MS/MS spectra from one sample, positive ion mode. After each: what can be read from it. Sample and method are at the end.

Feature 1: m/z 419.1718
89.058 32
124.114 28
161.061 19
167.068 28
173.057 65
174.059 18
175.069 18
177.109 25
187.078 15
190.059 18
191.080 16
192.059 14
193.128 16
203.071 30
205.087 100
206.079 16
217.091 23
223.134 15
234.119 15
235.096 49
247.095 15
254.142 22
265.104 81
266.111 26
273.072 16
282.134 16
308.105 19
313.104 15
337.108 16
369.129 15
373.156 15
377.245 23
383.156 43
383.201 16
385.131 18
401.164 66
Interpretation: Composition C22H27O8+; not identified further. This scan alone may not settle the call. Much of the strong signal is not assigned to this ion. Retention time: 3.6 min.

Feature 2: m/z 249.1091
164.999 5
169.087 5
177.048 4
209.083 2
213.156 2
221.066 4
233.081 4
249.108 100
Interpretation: Best ion formula, uncertain: C12H18NaO4+. This scan alone may not settle the call. Retention time: 3.7 min.

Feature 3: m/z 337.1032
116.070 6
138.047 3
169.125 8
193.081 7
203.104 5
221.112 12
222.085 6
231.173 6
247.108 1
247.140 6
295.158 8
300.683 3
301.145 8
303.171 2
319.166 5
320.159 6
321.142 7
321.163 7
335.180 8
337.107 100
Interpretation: Best ion formula, uncertain: C18H18NaO5+. Another ion of the same compound would help confirm this. Retention time: 3.7 min.

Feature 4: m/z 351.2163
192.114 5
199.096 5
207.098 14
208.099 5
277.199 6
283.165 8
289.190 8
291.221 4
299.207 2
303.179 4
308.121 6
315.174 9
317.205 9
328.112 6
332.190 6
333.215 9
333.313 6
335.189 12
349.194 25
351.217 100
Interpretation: Best ion formula, uncertain: C20H31O5+. This scan alone may not settle the call. Retention time: 3.7 min.

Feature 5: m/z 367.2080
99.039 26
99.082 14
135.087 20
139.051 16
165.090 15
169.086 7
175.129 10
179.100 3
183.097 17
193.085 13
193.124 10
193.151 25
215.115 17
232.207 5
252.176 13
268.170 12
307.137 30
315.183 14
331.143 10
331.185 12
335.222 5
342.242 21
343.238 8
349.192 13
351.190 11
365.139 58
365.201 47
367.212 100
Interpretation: Best ion formula, uncertain: C20H31O6+. This scan alone may not settle the call. Much of the strong signal is not assigned to this ion. Retention time: 3.7 min.

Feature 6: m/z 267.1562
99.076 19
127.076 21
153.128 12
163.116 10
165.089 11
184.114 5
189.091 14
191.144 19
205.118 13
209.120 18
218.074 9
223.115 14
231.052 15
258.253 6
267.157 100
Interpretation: Best ion formula, uncertain: C15H23O4+. This scan alone may not settle the call. Retention time: 3.8 min.

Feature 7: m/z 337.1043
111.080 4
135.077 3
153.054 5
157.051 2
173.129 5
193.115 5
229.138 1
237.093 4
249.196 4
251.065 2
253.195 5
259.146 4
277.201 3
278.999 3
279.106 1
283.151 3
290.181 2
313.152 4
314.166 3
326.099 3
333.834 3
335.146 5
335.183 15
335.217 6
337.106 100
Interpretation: Best ion formula, uncertain: C18H18NaO5+. Another ion of the same compound would help confirm this. Retention time: 3.8 min.

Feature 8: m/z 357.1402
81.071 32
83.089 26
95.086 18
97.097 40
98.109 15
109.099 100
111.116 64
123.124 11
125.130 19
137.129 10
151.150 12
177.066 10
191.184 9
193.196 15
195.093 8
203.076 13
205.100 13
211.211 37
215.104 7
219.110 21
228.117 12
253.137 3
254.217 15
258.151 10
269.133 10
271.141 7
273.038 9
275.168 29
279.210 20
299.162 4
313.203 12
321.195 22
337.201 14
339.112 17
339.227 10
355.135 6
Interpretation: Best ion formula, uncertain: C14H29O6S2+. Much of the strong signal is not assigned to this ion. Retention time: 3.9 min.

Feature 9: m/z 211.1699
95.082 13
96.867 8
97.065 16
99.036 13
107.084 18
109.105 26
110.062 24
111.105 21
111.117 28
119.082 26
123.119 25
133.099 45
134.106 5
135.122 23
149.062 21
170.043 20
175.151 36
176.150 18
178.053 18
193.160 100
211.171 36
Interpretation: Best ion formula, uncertain: C13H23O2+. Much of the strong signal is not assigned to this ion. Retention time: 3.9 min.

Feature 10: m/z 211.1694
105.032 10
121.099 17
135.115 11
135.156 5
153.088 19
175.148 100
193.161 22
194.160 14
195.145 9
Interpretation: C13H23O2+; most likely C13H22O2 as [M+H]+. No structure assigned. Retention time: 3.9 min.
Peak assignments: 135.115 C10H15+ (C3H8O2 lost) | 175.148 C13H19+ (2 H2O lost)
Possible structures for C13H22O2 [M+H]+ (probability): 2,6,6,10-tetramethyl-1-oxaspiro[4.5]decan-9-one, CC1CCC2(O1)C(C)C(=O)CCC2(C)C (11%) | 2,6,6,10-tetramethyl-1-oxaspiro[4.5]dec-9-en-7-ol, CC1=CCC(O)C(C)(C)C12CCC(C)O2 (5%) | none of these (84%)

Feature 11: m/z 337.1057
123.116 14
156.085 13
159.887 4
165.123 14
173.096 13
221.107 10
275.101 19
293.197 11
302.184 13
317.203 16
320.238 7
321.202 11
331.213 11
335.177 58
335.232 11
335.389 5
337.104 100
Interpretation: Best ion formula, uncertain: C18H18NaO5+. Another ion of the same compound would help confirm this. Retention time: 3.9 min.

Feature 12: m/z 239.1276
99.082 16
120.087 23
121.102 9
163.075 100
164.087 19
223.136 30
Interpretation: Best ion formula, uncertain: C13H19O4+. Retention time: 3.9 min.
Peak assignments: 121.102 C9H13+ (C4H6O4 lost) | 163.075 C10H11O2+ (C3H8O2 lost)

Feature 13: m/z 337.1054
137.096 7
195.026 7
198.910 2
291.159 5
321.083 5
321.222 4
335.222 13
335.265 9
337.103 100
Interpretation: Best ion formula, uncertain: C18H18NaO5+. Another ion of the same compound would help confirm this. Retention time: 4.0 min.

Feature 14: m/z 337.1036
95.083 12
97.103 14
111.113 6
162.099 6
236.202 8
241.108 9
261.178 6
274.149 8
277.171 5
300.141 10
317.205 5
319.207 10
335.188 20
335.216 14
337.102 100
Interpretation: Best ion formula, uncertain: C18H18NaO5+. Another ion of the same compound would help confirm this. Retention time: 4.0 min.

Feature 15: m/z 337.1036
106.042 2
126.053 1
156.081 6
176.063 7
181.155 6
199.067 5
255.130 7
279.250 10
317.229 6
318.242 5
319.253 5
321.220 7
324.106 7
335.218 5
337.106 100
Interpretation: Best ion formula, uncertain: C18H18NaO5+. Another ion of the same compound would help confirm this. Retention time: 4.0 min.

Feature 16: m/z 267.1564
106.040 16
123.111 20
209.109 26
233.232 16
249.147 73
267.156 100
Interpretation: Best ion formula, uncertain: C13H24NaO4+. Retention time: 4.0 min.
Peak assignments: 249.147 C13H22NaO3+ (H2O lost) | 267.156 precursor
Possible structures for C13H24O4 [M+Na]+ (probability): 6-(1-hydroxybutyl)-2,2,6-trimethyloxane-3-carboxylic acid, CCCC(O)C1(C)CCC(C(=O)O)C(C)(C)O1 (15%) | CC(C)C(O)C1(C)CCC(C(=O)O)C(C)(C)O1 (5%) | none of these (80%)

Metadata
Species: Homo sapiens
Instrument: maXis
Preparation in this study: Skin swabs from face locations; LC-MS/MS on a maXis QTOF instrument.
Material: facial skin swab
Treatment: Colgate facial cleanser
Time: day 14, 24 hours after use
Study: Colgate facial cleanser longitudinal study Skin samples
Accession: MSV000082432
